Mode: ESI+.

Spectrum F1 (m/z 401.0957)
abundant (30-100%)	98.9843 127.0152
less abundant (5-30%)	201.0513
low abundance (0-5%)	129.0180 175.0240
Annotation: Ion formula probably C10H27O12P2+. (p = 0.81). Elutes at 146 s.
Peak formulas, by exact mass: 201.0513: C5H14O6P+; 127.0152: C2H8O4P+; 98.9843: H4O4P+
Structure candidates for C5H13O6P [2M+H]+, most likely first: 2,3-dihydroxypropyl ethyl hydrogen phosphate, CCOP(=O)(O)OCC(O)CO 0.30; 1,3-dihydroxypropan-2-yl ethyl hydrogen phosphate, CCOP(=O)(O)OC(CO)CO 0.19; something else 0.51

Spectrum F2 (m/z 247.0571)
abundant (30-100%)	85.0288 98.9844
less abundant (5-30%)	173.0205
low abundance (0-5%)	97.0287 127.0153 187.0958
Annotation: [M+H]+ of C6H15O8P; best candidate, uncertain: glycero-3-phospho-(1'-glycerol), O=P(O)(OCC(O)CO)OCC(O)CO. (p = 0.53). Elutes at 147 s.
Peak formulas, by exact mass: 173.0205: C3H10O6P+; 98.9844: H4O4P+; 97.0287: C5H5O2+; 85.0288: C4H5O2+
Structure candidates for C6H15O8P [M+H]+, most likely first: glycero-3-phospho-(1'-glycerol), O=P(O)(OCC(O)CO)OCC(O)CO 0.53; bis(1,3-dihydroxypropan-2-yl) hydrogen phosphate, O=P(O)(OC(CO)CO)OC(CO)CO 0.07; O=P(O)(OCC(O)CO)OC(CO)CO 0.04; something else 0.36

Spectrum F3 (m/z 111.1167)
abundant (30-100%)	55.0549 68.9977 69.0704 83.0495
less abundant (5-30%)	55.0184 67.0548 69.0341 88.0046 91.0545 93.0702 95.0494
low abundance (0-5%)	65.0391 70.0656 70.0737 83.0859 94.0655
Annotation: Ion formula probably C8H15+. (p = 0.82). Elutes at 148 s.
Peak formulas, by exact mass: 83.0859: C6H11+; 69.0704: C5H9+; 67.0548: C5H7+; 55.0549: C4H7+

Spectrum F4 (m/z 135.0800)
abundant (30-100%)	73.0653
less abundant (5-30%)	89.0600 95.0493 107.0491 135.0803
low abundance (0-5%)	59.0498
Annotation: Composition C9H11O+; not identified further. Elutes at 148 s.

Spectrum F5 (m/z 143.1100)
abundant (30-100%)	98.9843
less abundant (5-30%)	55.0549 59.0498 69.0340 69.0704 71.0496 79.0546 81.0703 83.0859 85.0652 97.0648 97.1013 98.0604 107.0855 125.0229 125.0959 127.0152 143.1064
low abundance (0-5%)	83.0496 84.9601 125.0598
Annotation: Not annotated. Elutes at 148 s.

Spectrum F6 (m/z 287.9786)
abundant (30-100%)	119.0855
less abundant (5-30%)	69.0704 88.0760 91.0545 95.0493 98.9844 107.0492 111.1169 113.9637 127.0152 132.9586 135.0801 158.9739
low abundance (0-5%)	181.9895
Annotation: Small ions: 69.0704 C5H9+. Candidate ion formulas, none certain: C9H11BrN3OS+ (54% of fragment height). Elutes at 149 s.

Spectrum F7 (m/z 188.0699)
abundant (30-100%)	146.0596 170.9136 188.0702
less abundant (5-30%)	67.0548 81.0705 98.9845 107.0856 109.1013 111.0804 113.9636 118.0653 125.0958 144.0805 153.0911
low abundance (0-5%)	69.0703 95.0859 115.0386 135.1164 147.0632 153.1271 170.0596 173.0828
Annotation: Composition C11H10NO2+; not identified further. This scan alone may not settle the call. (p = 0.97). Elutes at 150 s.
Peak formulas, by exact mass: 188.0702: precursor; 146.0596: C9H8NO+; 144.0805: C10H10N+; 118.0653: C8H8N+; 67.0548: C5H7+

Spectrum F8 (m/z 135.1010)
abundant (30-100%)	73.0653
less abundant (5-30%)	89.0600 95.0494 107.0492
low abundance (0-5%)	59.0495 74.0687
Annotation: [M+H]+ of C6H14O3, probably 2-(2-Ethoxyethoxy)ethanol, CCOCCOCCO. Class: Organooxygen compounds. (p = 0.80). Elutes at 150 s.
Peak formulas, by exact mass: 89.0600: C4H9O2+; 73.0653: C4H9O+ from *CCOCC
Structure candidates for C6H14O3 [M+H]+, most likely first: 2-(2-Ethoxyethoxy)ethanol, CCOCCOCCO 0.80; something else 0.20

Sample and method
Organisms in the study include: Bacteria, Fungi
Instrument: Q Exactive Plus
Study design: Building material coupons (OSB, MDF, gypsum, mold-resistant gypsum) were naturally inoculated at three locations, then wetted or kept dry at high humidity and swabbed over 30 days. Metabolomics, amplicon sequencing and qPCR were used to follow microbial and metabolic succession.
Material: building material coupon swab
Setting: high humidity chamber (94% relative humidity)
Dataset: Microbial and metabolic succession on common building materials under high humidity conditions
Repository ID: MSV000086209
